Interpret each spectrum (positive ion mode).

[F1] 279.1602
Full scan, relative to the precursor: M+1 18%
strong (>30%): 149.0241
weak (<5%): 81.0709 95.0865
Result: Ion C16H23O4+, likely [M+H]+ of C16H22O4; structure open. Class: Benzene and substituted derivatives. Confidence 0.98. Retention 956 s. CE 25.
Possible structures for C16H22O4 [M+H]+ (probability): Dibutyl phthalate, CCCCOC(=O)c1ccccc1C(=O)OCCCC, p=0.30 | Diisobutyl phthalate, CC(C)COC(=O)c1ccccc1C(=O)OCC(C)C, p=0.07 | MEHP, CCCCC(CC)COC(=O)c1ccccc1C(=O)O, p=0.05 | other, p=0.58
Peaks: m/z 149.0241 C8H5O3+

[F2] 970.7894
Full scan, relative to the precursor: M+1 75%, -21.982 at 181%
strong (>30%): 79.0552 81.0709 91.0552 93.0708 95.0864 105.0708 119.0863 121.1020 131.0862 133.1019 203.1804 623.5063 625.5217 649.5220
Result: Ion formula C63H104NO6+; adduct and structure open. Confidence 0.99. Retention 961 s. CE 25.
Peaks: m/z 79.0552 C6H7+ | m/z 81.0709 C6H9+ | m/z 91.0552 C7H7+ | m/z 93.0708 C7H9+ | m/z 95.0864 C7H11+ | m/z 105.0708 C8H9+ | m/z 119.0863 C9H11+ | m/z 121.1020 C9H13+ | m/z 131.0862 C10H11+ | m/z 133.1019 C10H13+ | m/z 203.1804 C15H23+ | m/z 623.5063 C41H67O4+ | m/z 649.5220 C43H69O4+

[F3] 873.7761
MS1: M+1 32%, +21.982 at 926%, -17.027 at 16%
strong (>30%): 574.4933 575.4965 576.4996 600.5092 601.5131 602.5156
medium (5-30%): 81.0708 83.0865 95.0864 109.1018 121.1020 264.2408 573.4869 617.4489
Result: Ion formula C55H102NO6+; adduct and structure open. What was isolated is the M+1 isotope of that ion. Confidence 0.98. Retention 967 s. CE 25.

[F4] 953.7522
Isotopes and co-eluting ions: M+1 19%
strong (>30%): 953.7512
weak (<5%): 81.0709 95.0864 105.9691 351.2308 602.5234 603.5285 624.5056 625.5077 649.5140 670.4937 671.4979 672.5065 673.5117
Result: Best ion formula, uncertain: C61H100NaO6+. What was isolated is the M+2 isotope of that ion. Retention 974 s. CE 25.

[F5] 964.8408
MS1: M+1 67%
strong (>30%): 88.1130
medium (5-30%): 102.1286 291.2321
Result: Best ion formula, uncertain: C62H110NO6+. This scan alone may not settle the call. Confidence 0.69. Retention 960 s. CE 25.
Peaks: m/z 88.1130 C5H14N+ | m/z 102.1286 C6H16N+

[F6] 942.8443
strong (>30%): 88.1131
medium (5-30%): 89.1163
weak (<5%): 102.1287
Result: Best ion formula, uncertain: C60H110NO6+. What was isolated is the M+2 isotope of that ion. Confidence 0.79. The spectrum may be mixed. Retention 975 s. CE 25.

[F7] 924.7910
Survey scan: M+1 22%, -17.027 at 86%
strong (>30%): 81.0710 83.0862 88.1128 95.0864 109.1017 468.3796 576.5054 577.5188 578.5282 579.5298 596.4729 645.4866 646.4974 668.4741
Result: Fragments with one fitting formula: 109.1017 C8H13+, 95.0864 C7H11+, 88.1128 C5H14N+, 83.0862 C6H11+, 81.0710 C6H9+. Retention 961 s. CE 25.

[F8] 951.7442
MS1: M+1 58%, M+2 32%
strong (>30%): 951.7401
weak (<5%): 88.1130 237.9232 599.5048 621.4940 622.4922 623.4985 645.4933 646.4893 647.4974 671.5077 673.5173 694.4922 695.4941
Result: Fragments with one fitting formula: 88.1130 C5H14N+. Retention 964 s. CE 25.

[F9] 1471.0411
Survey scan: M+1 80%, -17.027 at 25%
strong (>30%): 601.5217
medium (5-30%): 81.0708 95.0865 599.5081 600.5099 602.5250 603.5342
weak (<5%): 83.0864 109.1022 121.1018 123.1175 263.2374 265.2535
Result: Ion formula C81H150NO17P2+; adduct and structure open. Some main peaks are unassigned, so the spectrum may be mixed. Retention 972 s. CE 25.

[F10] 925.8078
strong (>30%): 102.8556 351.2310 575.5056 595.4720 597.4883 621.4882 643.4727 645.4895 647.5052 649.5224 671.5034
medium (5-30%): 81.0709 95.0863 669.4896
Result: Best ion formula, uncertain: C59H106NO6+. What was isolated is the M+1 isotope of that ion. The spectrum may be mixed. Retention 970 s. CE 25.

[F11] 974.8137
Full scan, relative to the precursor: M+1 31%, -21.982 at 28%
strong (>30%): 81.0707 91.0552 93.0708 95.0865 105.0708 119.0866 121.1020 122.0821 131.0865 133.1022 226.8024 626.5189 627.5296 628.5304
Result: Ion formula C63H106NO6+; adduct and structure open. What was isolated is the M+2 isotope of that ion. Confidence 0.91. Retention 965 s. CE 25.

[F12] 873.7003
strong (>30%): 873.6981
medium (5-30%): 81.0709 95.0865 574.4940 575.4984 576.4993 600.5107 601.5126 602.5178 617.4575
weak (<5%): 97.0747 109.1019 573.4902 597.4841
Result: Ion formula C55H94NaO6+; adduct and structure open. This scan alone may not settle the call. The spectrum may be mixed. Retention 965 s. CE 25.

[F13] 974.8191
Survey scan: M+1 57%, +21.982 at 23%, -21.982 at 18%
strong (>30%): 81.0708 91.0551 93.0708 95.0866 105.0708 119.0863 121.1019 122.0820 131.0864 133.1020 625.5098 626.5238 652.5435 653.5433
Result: Best ion formula, uncertain: C63H108NO6+. Confidence 0.78. Retention 974 s. CE 25.
Peaks: m/z 81.0708 C6H9+ | m/z 91.0551 C7H7+ | m/z 93.0708 C7H9+ | m/z 95.0866 C7H11+ | m/z 105.0708 C8H9+ | m/z 119.0863 C9H11+ | m/z 121.1019 C9H13+ | m/z 131.0864 C10H11+ | m/z 133.1020 C10H13+ | m/z 625.5098 C40H67NO4+• | m/z 653.5433 C42H71NO4+•

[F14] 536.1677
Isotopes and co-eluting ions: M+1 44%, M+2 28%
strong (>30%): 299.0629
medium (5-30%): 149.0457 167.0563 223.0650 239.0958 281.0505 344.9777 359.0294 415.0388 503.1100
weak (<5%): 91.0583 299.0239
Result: Likely siloxane background ion. Confidence 0.95. Retention 958 s. CE 25.

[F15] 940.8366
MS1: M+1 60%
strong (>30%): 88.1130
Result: Best ion formula, uncertain: C60H110NO6+. Confidence 0.82. Retention 968 s. CE 25.

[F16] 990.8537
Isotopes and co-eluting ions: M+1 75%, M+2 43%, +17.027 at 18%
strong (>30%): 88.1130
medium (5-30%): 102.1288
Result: Best ion formula, uncertain: C64H112NO6+. This scan alone may not settle the call. Confidence 0.82. Retention 963 s. CE 25.

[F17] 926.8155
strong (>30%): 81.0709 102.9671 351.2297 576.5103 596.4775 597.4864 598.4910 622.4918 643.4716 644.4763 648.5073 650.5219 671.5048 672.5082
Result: Best ion formula, uncertain: C59H106NO6+. What was isolated is the M+2 isotope of that ion. The spectrum may be mixed. Retention 970 s. CE 25.

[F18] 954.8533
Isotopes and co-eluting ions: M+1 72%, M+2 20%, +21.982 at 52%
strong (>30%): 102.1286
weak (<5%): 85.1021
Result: Best ion formula, uncertain: C61H112NO6+. Confidence 0.77. Retention 975 s. CE 25.

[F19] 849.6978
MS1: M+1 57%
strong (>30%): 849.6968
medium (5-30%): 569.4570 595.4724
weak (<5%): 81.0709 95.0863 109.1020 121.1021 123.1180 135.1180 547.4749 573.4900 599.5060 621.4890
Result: Ion formula C53H94NaO6+; adduct and structure open. Confidence 0.98. Retention 965 s. CE 25.
Peaks: m/z 81.0709 C6H9+ | m/z 95.0863 C7H11+ | m/z 109.1020 C8H13+ | m/z 121.1021 C9H13+ | m/z 123.1180 C9H15+ | m/z 135.1180 C10H15+ | m/z 569.4570 C35H62NaO4+ | m/z 573.4900 C35H66NaO4+ | m/z 599.5060 C37H68NaO4+ | m/z 621.4890 C39H66NaO4+ | m/z 849.6968 C53H94NaO6+ (precursor)

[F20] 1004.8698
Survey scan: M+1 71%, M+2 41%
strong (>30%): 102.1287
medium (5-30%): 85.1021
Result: Best ion formula, uncertain: C65H114NO6+. Confidence 0.80. Retention 962 s. CE 25.
Peaks: m/z 85.1021 C6H13+

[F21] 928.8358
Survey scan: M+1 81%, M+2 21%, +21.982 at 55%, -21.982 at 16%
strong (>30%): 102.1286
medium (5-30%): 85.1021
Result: Best ion formula, uncertain: C59H110NO6+. Confidence 0.73. Retention 968 s. CE 25.
Peaks: m/z 85.1021 C6H13+

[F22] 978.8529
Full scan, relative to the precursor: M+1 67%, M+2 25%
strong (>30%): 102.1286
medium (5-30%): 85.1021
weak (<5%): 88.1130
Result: Best ion formula, uncertain: C63H112NO6+. Confidence 0.84. Retention 961 s. CE 25.
Peaks: m/z 85.1021 C6H13+

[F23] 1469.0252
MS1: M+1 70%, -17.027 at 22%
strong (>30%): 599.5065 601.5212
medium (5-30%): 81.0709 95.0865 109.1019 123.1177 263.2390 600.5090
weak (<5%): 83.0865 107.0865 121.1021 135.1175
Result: Ion formula C81H148NO17P2+; adduct and structure open. Some main peaks are unassigned, so the spectrum may be mixed. Retention 958 s. CE 25.

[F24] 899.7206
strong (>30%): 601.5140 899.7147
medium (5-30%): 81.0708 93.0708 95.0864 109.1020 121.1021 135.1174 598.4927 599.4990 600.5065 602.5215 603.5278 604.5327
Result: Fragments with one fitting formula: 135.1174 C10H15+, 121.1021 C9H13+, 109.1020 C8H13+, 95.0864 C7H11+, 93.0708 C7H9+, 81.0708 C6H9+. The spectrum may be mixed. Retention 974 s. CE 25.

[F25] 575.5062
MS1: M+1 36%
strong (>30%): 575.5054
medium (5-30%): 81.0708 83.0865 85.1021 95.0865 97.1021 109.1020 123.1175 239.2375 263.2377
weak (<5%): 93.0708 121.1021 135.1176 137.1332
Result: Candidate ion formulas, none certain: C37H67O4+, score 0.90. If C37H67O4+: peaks explained: 137.1332 C10H17+, 135.1176 C10H15+, 123.1175 C9H15+, 121.1021 C9H13+, 109.1020 C8H13+, 97.1021 C7H13+, 95.0865 C7H11+, 93.0708 C7H9+, 85.1021 C6H13+, 83.0865 C6H11+, 81.0708 C6H9+. Retention 976 s. CE 25.

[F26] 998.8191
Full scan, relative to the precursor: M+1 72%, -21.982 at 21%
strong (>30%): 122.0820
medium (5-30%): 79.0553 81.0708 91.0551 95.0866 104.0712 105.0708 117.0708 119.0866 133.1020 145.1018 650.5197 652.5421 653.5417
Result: Ion formula C65H108NO6+; adduct and structure open. Class: Glycerolipids. This scan alone may not settle the call. Confidence 0.97. Retention 965 s. CE 25.
Peaks: m/z 79.0553 C6H7+ | m/z 81.0708 C6H9+ | m/z 91.0551 C7H7+ | m/z 95.0866 C7H11+ | m/z 105.0708 C8H9+ | m/z 117.0708 C9H9+ | m/z 119.0866 C9H11+ | m/z 133.1020 C10H13+ | m/z 145.1018 C11H13+ | m/z 650.5197 C42H68NO4+

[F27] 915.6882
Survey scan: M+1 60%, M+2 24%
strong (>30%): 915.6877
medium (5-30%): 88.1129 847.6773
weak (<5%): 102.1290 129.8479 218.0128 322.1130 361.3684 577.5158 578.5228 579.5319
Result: Ion formula C57H96KO6+; adduct and structure open. This ion alone may not settle the call. Retention 959 s. CE 25.

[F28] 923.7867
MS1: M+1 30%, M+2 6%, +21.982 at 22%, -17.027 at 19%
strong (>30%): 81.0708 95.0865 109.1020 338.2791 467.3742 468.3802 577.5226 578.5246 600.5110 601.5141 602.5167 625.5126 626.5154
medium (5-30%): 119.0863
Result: Best ion formula, uncertain: C58H103N2O6+. This ion alone may not settle the call. Confidence 0.52. Retention 963 s. CE 25.
Peaks: m/z 81.0708 C6H9+ | m/z 95.0865 C7H11+ | m/z 109.1020 C8H13+ | m/z 119.0863 C9H11+ | m/z 468.3802 C35H48+• | m/z 577.5226 C37H69O4+ | m/z 625.5126 C40H67NO4+•

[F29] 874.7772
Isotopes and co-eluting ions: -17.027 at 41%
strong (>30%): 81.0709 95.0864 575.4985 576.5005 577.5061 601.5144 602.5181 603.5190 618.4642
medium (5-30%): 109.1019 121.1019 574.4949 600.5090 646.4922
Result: Best ion formula, uncertain: C55H102NO6+. What was isolated is the M+2 isotope of that ion. Retention 969 s. CE 25.

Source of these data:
Organism or sample type: Mus musculus
Instrument: Thermo Q Exactive Plus Orbitrap
Sample metadata: treatment: high-fat diet; genotype: wild type; material: liver; method: positive mode, reversed phase C18; time: 16 weeks; chromatography: Reversed phase; ACQUITY UPLC CSH C18 (100 x 2.1mm,1.7um)
Study: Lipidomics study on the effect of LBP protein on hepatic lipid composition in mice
